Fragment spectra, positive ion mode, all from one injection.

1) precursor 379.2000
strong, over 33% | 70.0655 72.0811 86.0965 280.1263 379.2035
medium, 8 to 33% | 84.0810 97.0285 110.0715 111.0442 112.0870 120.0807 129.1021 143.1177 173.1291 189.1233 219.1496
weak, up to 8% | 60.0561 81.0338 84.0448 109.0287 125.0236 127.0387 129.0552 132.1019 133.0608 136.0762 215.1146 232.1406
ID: By mass alone: 136.0762 C8H10NO+, 129.0552 C6H9O3+, 125.0236 C6H5O3+, 120.0807 C8H10N+, 109.0287 C6H5O2+, 86.0965 C5H12N+, 84.0810 C5H10N+, 84.0448 C4H6NO+, 81.0338 C5H5O+, 72.0811 C4H10N+, 70.0655 C4H8N+. Commonly read as 136.0762 (tyrosine immonium), 120.0807 (phenylalanine immonium), 86.0965 (leucine or isoleucine immonium), though other structures fit. Candidate ion formulas, none certain: C23H27N2O3+ (92% of fragment height). tR 0.7 min.

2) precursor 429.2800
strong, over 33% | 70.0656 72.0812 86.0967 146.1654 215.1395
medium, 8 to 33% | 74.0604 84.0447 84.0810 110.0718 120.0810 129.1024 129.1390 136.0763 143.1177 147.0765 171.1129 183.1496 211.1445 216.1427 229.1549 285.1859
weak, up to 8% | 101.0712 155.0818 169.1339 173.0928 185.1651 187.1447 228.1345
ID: By mass alone: 169.1339 C9H17N2O+, 155.0818 C7H11N2O2+, 147.0765 C5H11N2O3+, 146.1654 C7H20N3+, 136.0763 C8H10NO+, 129.1390 C7H17N2+, 120.0810 C8H10N+, 101.0712 C4H9N2O+, 86.0967 C5H12N+, 84.0810 C5H10N+, 84.0447 C4H6NO+, 74.0604 C3H8NO+, 72.0812 C4H10N+, 70.0656 C4H8N+. Commonly read as 86.0967 (leucine or isoleucine immonium), 84.0810 (lysine or pipecolate immonium), 70.0656 (proline immonium), though other structures fit. tR 1.8 min.

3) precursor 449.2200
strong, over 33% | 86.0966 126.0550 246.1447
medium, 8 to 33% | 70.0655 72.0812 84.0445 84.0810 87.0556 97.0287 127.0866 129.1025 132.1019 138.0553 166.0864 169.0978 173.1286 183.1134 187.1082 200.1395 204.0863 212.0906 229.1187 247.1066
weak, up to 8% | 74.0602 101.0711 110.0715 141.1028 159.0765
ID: By mass alone: 159.0765 C6H11N2O3+, 141.1028 C7H13N2O+, 138.0553 C7H8NO2+, 129.1025 C6H13N2O+, 97.0287 C5H5O2+, 87.0556 C3H7N2O+, 86.0966 C5H12N+, 84.0810 C5H10N+, 84.0445 C4H6NO+, 72.0812 C4H10N+, 70.0655 C4H8N+. Commonly read as 86.0966 (leucine or isoleucine immonium), 84.0445 (glutamate or glutamine fragment), 70.0655 (proline immonium), though other structures fit. tR 0.7 min.

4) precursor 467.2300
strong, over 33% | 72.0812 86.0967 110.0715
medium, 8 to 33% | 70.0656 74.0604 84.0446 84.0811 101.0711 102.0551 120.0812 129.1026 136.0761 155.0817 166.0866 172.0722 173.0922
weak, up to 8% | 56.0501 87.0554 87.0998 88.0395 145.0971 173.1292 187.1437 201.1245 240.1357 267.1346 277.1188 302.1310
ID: By mass alone: 173.0922 C7H13N2O3+, 145.0971 C6H13N2O2+, 136.0761 C8H10NO+, 129.1026 C6H13N2O+, 120.0812 C8H10N+, 102.0551 C4H8NO2+, 101.0711 C4H9N2O+, 87.0554 C3H7N2O+, 86.0967 C5H12N+, 84.0811 C5H10N+, 84.0446 C4H6NO+, 74.0604 C3H8NO+, 72.0812 C4H10N+, 70.0656 C4H8N+, 56.0501 C3H6N+. Commonly read as 136.0761 (tyrosine immonium), 120.0812 (phenylalanine immonium), 86.0967 (leucine or isoleucine immonium), though other structures fit. tR 1.8 min.

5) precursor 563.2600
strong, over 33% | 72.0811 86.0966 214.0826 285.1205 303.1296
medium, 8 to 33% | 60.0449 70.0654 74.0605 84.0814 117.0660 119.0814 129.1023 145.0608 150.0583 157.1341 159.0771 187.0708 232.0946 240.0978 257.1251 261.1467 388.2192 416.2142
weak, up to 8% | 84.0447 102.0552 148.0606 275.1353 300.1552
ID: By mass alone: 157.1341 C8H17N2O+, 145.0608 C5H9N2O3+, 119.0814 C4H11N2O2+, 117.0660 C4H9N2O2+, 102.0552 C4H8NO2+, 86.0966 C5H12N+, 84.0814 C5H10N+, 84.0447 C4H6NO+, 74.0605 C3H8NO+, 72.0811 C4H10N+, 70.0654 C4H8N+, 60.0449 C2H6NO+. Commonly read as 86.0966 (leucine or isoleucine immonium), 70.0654 (proline immonium), though other structures fit. Candidate ion formulas, none certain: C28H39N2O10+ (92% of fragment height). tR 1.6 min.

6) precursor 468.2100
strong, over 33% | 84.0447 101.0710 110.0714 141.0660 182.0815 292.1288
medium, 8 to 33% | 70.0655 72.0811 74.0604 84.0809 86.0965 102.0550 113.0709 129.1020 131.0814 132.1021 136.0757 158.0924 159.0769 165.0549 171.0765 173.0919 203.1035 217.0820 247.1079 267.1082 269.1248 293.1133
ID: By mass alone: 173.0919 C7H13N2O3+, 171.0765 C7H11N2O3+, 158.0924 C6H12N3O2+, 141.0660 C6H9N2O2+, 131.0814 C5H11N2O2+, 113.0709 C5H9N2O+, 102.0550 C4H8NO2+, 101.0710 C4H9N2O+, 86.0965 C5H12N+, 84.0809 C5H10N+, 84.0447 C4H6NO+, 74.0604 C3H8NO+, 72.0811 C4H10N+, 70.0655 C4H8N+. Commonly read as 84.0447 (glutamate or glutamine fragment), 70.0655 (proline immonium), though other structures fit. tR 0.6 min.

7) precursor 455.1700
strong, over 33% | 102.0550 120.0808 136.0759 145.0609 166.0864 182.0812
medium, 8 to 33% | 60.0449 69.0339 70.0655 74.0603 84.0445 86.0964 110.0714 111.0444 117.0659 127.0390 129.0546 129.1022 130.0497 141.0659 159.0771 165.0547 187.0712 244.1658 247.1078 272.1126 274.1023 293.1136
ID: By mass alone: 145.0609 C5H9N2O3+, 141.0659 C6H9N2O2+, 130.0497 C5H8NO3+, 120.0808 C8H10N+, 117.0659 C4H9N2O2+, 111.0444 C6H7O2+, 102.0550 C4H8NO2+, 86.0964 C5H12N+, 84.0445 C4H6NO+, 74.0603 C3H8NO+, 70.0655 C4H8N+, 69.0339 C4H5O+, 60.0449 C2H6NO+. Commonly read as 120.0808 (phenylalanine immonium), 84.0445 (glutamate or glutamine fragment), 70.0655 (proline immonium), though other structures fit. tR 0.6 min.

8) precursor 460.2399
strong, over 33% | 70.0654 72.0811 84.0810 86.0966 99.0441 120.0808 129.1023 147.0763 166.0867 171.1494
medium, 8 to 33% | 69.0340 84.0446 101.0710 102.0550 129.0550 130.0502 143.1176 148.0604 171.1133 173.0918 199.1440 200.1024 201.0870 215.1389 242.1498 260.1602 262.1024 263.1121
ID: Ion formula probably C19H34N5O8+. The call may need more than this one scan. tR 0.5 min.
Annotated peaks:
  263.1121 C11H19O7+
  262.1024 C9H16N3O6+
  260.1602 C11H22N3O4+
  242.1498 C11H20N3O3+
  215.1389 C10H19N2O3+
  201.0870 C8H13N2O4+
  200.1024 C8H14N3O3+
  199.1440 C10H19N2O2+
  173.0918 C7H13N2O3+
  171.1494 C9H19N2O+
  171.1133 C8H15N2O2+
  166.0867 C9H12NO2+
  148.0604 C5H10NO4+
  147.0763 C5H11N2O3+
  143.1176 C7H15N2O+
  130.0502 C5H8NO3+
  129.1023 C6H13N2O+
  129.0550 C6H9O3+
  120.0808 C8H10N+
  102.0550 C4H8NO2+
  101.0710 C4H9N2O+
  99.0441 C5H7O2+
  86.0966 C5H12N+
  84.0810 C5H10N+
  84.0446 C4H6NO+
  72.0811 C4H10N+
  70.0654 C4H8N+
  69.0340 C4H5O+

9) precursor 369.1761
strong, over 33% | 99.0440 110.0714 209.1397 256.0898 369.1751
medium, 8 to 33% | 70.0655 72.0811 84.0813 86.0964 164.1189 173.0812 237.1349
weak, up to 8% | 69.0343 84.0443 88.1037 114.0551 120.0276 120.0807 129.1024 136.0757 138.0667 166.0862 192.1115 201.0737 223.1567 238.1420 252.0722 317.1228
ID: Ion formula probably C14H26N4NaO6+. Another ion of the same compound would help confirm this. tR 0.8 min.
Annotated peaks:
  369.1751 C14H26N4NaO6+ precursor
  256.0898 C8H15N3NaO5+
  238.1420 C11H21NNaO3+
  237.1349 C11H17N4O2+
  192.1115 C8H15N3NaO+
  173.0812 C8H13O4+
  166.0862 C9H12NO2+
  164.1189 C9H14N3+
  138.0667 C6H8N3O+
  136.0757 C8H10NO+
  129.1024 C6H13N2O+
  120.0807 C8H10N+
  114.0551 C5H8NO2+
  110.0714 C5H8N3+
  99.0440 C5H7O2+
  86.0964 C5H12N+
  84.0813 C5H10N+
  84.0443 C4H6NO+
  72.0811 C4H10N+
  70.0655 C4H8N+
  69.0343 C4H5O+

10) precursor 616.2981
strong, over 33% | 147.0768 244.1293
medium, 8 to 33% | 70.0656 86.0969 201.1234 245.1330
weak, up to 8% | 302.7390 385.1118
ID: By mass alone: 86.0969 C5H12N+, 70.0656 C4H8N+. Commonly read as 70.0656 (proline immonium), though other structures fit. tR 1.1 min.

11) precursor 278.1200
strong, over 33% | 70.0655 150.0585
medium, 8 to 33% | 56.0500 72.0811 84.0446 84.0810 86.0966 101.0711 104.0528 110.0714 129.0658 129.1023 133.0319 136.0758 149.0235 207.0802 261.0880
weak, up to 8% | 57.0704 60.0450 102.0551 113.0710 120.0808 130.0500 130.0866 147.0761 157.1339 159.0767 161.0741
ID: By mass alone: 120.0808 C8H10N+, 102.0551 C4H8NO2+, 86.0966 C5H12N+, 84.0810 C5H10N+, 84.0446 C4H6NO+, 72.0811 C4H10N+, 70.0655 C4H8N+, 60.0450 C2H6NO+, 57.0704 C4H9+, 56.0500 C3H6N+. Commonly read as 86.0966 (leucine or isoleucine immonium), 84.0810 (lysine or pipecolate immonium), 70.0655 (proline immonium), though other structures fit. tR 0.5 min.

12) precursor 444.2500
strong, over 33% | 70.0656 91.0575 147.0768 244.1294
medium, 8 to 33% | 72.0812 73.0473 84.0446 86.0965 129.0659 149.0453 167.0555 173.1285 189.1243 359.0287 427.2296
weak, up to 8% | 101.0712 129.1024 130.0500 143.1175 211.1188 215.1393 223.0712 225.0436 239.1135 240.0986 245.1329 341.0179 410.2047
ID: By mass alone: 130.0500 C5H8NO3+, 129.0659 C5H9N2O2+, 86.0965 C5H12N+, 84.0446 C4H6NO+, 72.0812 C4H10N+, 70.0656 C4H8N+. Commonly read as 86.0965 (leucine or isoleucine immonium), 70.0656 (proline immonium), though other structures fit. tR 1.1 min.

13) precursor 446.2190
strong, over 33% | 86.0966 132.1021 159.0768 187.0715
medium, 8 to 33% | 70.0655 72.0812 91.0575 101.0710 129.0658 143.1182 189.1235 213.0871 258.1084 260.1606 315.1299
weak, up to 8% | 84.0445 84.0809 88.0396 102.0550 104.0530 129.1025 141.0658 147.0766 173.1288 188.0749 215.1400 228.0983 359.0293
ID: By mass alone: 147.0766 C5H11N2O3+, 143.1182 C7H15N2O+, 141.0658 C6H9N2O2+, 129.1025 C6H13N2O+, 129.0658 C5H9N2O2+, 102.0550 C4H8NO2+, 101.0710 C4H9N2O+, 88.0396 C3H6NO2+, 86.0966 C5H12N+, 84.0809 C5H10N+, 84.0445 C4H6NO+, 72.0812 C4H10N+, 70.0655 C4H8N+. Commonly read as 86.0966 (leucine or isoleucine immonium), 70.0655 (proline immonium), though other structures fit. tR 1.5 min.

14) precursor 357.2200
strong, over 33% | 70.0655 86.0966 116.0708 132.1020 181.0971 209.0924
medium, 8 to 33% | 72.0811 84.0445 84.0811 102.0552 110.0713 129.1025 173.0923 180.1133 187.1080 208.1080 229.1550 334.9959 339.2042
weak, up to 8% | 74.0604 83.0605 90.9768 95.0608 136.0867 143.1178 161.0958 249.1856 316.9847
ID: By mass alone: 136.0867 C7H10N3+, 129.1025 C6H13N2O+, 116.0708 C5H10NO2+, 102.0552 C4H8NO2+, 86.0966 C5H12N+, 84.0811 C5H10N+, 84.0445 C4H6NO+, 83.0605 C4H7N2+, 72.0811 C4H10N+, 70.0655 C4H8N+. Commonly read as 86.0966 (leucine or isoleucine immonium), 84.0811 (lysine or pipecolate immonium), 84.0445 (glutamate or glutamine fragment), though other structures fit. Candidate ion formulas, none certain: C18H33N2O3S+ (78% of fragment height). tR 1.3 min.

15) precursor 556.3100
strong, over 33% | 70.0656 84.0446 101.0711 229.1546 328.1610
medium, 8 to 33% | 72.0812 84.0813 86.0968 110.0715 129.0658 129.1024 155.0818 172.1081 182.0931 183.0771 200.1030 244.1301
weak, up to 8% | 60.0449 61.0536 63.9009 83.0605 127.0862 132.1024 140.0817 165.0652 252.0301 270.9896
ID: By mass alone: 132.1024 C6H14NO2+, 129.0658 C5H9N2O2+, 101.0711 C4H9N2O+, 86.0968 C5H12N+, 84.0813 C5H10N+, 84.0446 C4H6NO+, 72.0812 C4H10N+, 70.0656 C4H8N+, 60.0449 C2H6NO+. Commonly read as 86.0968 (leucine or isoleucine immonium), 84.0813 (lysine or pipecolate immonium), 84.0446 (glutamate or glutamine fragment), though other structures fit. tR 1.6 min.

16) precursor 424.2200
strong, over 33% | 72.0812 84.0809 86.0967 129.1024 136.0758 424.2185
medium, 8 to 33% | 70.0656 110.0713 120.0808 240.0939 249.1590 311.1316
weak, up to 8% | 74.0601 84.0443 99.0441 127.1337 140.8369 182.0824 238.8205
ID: By mass alone: 129.1024 C6H13N2O+, 120.0808 C8H10N+, 86.0967 C5H12N+, 84.0809 C5H10N+, 84.0443 C4H6NO+, 74.0601 C3H8NO+, 72.0812 C4H10N+, 70.0656 C4H8N+. Commonly read as 120.0808 (phenylalanine immonium), 86.0967 (leucine or isoleucine immonium), 84.0809 (lysine or pipecolate immonium), though other structures fit. tR 1.3 min.

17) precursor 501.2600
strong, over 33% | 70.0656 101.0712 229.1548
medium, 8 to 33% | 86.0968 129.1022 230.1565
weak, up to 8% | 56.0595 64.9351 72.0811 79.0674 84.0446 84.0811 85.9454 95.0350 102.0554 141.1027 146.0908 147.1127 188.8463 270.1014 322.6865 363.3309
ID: By mass alone: 147.1127 C6H15N2O2+, 141.1027 C7H13N2O+, 102.0554 C4H8NO2+, 101.0712 C4H9N2O+, 95.0350 C3H3N4+, 86.0968 C5H12N+, 84.0811 C5H10N+, 84.0446 C4H6NO+, 72.0811 C4H10N+, 70.0656 C4H8N+. Commonly read as 86.0968 (leucine or isoleucine immonium), 70.0656 (proline immonium), though other structures fit. tR 1.3 min.

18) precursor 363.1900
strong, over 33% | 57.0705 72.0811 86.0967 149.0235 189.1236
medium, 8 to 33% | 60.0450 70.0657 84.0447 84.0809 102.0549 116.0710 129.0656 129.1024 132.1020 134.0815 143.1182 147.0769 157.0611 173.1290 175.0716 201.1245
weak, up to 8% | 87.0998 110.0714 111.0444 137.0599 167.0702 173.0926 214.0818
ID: By mass alone: 157.0611 C6H9N2O3+, 143.1182 C7H15N2O+, 134.0815 C5H12NO3+, 129.0656 C5H9N2O2+, 116.0710 C5H10NO2+, 111.0444 C6H7O2+, 102.0549 C4H8NO2+, 86.0967 C5H12N+, 84.0809 C5H10N+, 84.0447 C4H6NO+, 72.0811 C4H10N+, 70.0657 C4H8N+, 60.0450 C2H6NO+, 57.0705 C4H9+. Commonly read as 86.0967 (leucine or isoleucine immonium), 84.0809 (lysine or pipecolate immonium), 84.0447 (glutamate or glutamine fragment), though other structures fit. Candidate ion formulas, none certain: C19H27N2O5+ (100% of fragment height). tR 0.8 min.

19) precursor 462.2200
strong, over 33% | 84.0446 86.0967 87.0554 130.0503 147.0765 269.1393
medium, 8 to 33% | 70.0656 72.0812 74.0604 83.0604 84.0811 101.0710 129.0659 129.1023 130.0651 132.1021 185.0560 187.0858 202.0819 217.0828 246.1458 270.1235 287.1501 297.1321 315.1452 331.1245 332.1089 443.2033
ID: Ion formula probably C18H32N5O9+. tR 1.0 min.
Annotated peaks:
  443.2033 C18H29N5O8+•
  332.1089 C12H18N3O8+
  331.1245 C12H19N4O7+
  270.1235 C15H16N3O2+
  246.1458 C10H20N3O4+
  217.0828 C8H13N2O5+
  202.0819 C7H12N3O4+
  185.0560 C7H9N2O4+
  147.0765 C5H11N2O3+
  132.1021 C6H14NO2+
  130.0651 C9H8N+
  130.0503 C5H8NO3+
  129.1023 C6H13N2O+
  129.0659 C5H9N2O2+
  101.0710 C4H9N2O+
  87.0554 C3H7N2O+
  86.0967 C5H12N+
  84.0811 C5H10N+
  84.0446 C4H6NO+
  83.0604 C4H7N2+
  74.0604 C3H8NO+
  72.0812 C4H10N+
  70.0656 C4H8N+

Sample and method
Organism: Rattus norvegicus
Mass spectrometer: Q Exactive
Study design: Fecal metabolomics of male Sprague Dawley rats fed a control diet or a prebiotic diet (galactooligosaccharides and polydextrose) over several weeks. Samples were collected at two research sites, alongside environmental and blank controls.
Material: feces
Project: ONR RatStudy
MassIVE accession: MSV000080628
